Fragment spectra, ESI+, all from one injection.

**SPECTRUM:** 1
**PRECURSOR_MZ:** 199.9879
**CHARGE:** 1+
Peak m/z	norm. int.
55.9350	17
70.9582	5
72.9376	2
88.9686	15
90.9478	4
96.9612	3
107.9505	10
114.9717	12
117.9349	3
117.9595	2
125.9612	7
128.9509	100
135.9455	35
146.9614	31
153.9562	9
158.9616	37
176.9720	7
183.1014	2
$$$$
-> Reads as inorganic or metal-containing ion. Eluted at 215 s.

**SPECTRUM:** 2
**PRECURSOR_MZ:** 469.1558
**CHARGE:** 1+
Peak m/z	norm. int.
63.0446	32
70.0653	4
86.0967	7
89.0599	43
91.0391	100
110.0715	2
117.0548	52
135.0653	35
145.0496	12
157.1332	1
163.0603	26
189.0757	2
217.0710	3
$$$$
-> Tentative composition C18H29O14+. Eluted at 215 s.
Annotated peaks: 163.0603 = C6H11O5+; 145.0496 = C6H9O4+; 135.0653 = C5H11O4+; 117.0548 = C5H9O3+; 91.0391 = C3H7O3+; 89.0599 = C4H9O2+; 63.0446 = C2H7O2+

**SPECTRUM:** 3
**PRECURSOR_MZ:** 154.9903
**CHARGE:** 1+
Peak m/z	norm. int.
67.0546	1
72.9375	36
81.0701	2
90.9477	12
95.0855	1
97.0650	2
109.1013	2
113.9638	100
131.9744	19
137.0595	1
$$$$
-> Reads as inorganic or metal-containing ion. Eluted at 219 s.

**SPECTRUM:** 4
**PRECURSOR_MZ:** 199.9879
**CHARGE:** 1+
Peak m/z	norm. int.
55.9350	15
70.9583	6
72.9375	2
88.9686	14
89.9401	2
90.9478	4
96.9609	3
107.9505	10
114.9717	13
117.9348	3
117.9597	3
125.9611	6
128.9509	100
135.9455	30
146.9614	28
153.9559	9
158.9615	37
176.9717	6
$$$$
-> Reads as inorganic or metal-containing ion. Eluted at 221 s.

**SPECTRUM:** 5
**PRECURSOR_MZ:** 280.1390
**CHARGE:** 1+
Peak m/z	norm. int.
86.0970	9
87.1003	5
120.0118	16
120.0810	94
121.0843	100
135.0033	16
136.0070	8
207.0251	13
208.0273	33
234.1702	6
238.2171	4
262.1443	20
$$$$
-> Low-mass fragments fit 86.0970 C5H12N+. Formula: undetermined. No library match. Eluted at 224 s.

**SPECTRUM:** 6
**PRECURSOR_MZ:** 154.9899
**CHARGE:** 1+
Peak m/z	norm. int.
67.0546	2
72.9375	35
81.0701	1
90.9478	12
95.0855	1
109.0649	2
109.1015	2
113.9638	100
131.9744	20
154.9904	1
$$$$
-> Reads as inorganic or metal-containing ion. Eluted at 224 s.

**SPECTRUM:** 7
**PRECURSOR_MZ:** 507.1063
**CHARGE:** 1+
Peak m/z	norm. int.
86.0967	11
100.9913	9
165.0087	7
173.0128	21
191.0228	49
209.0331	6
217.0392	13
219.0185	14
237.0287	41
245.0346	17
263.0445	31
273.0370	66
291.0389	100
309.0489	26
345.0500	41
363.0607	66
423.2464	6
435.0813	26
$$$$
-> Low-mass fragments fit 86.0967 C5H12N+. Formula: undetermined. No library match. Eluted at 227 s.

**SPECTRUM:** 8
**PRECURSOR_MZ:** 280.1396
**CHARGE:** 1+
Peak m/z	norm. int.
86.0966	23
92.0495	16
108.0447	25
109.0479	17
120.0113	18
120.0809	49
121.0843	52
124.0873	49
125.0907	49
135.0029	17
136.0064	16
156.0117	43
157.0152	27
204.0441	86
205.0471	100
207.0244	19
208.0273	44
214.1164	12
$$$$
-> Low-mass fragments fit 124.0873 C6H10N3+, 86.0966 C5H12N+. Commonly read as 86.0966 (leucine or isoleucine immonium), though other structures fit. Formula: undetermined. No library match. Eluted at 230 s.

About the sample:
Acquired on: Q Exactive
Sample: method: reverse phase C18, positive ESI, Q Exactive; extract: methanol-water 1:1; material: Pickles
Study: Burger ingredients common human diet
Tags: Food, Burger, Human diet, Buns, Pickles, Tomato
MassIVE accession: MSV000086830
